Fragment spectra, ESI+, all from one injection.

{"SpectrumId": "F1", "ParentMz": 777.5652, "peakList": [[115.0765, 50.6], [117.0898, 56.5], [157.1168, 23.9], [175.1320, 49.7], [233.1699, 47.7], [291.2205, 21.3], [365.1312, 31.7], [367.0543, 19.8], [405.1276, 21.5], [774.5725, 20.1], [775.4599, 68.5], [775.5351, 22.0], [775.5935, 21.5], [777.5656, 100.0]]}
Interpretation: Ion formula probably C40H82NaO12+. This ion alone may not settle the call. tR 9.9 min.

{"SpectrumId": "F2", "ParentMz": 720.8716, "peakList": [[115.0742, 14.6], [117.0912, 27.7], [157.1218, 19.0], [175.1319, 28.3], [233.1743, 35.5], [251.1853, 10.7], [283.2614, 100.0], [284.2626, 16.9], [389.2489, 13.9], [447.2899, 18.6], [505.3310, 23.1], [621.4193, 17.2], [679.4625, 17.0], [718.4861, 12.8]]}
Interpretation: Low-mass fragments fit 157.1218 C9H17O2+, 117.0912 C6H13O2+. No confident formula. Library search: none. tR 10.6 min.

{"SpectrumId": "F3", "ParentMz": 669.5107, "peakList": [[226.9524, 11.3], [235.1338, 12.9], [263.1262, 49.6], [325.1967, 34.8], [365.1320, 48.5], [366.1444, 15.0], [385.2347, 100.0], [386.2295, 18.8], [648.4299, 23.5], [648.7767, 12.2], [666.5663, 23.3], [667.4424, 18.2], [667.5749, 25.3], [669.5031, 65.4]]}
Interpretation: Ion formula probably C42H69O6+. This scan alone may not settle the call. tR 12.0 min.

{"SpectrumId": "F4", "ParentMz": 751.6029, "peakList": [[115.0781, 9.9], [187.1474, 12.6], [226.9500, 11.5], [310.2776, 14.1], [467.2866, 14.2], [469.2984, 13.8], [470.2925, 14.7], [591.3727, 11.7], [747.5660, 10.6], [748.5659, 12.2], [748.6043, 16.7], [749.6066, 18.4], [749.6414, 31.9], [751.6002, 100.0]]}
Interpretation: No confident formula. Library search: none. tR 12.0 min.

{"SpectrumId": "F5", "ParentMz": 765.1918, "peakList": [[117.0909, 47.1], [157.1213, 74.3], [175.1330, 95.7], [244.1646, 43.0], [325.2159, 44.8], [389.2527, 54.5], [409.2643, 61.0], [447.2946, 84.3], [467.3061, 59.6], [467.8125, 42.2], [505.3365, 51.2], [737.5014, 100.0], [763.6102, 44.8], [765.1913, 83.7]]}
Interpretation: Low-mass fragments fit 117.0909 C6H13O2+. No confident formula. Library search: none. tR 13.0 min.

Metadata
Species: Homo sapiens
Acquired on: maXis
Study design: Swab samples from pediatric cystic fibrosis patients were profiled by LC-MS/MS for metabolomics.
Method: maXis LC-MS/MS
Clinical group: pediatric cystic fibrosis
Study: Pediatric CF samples
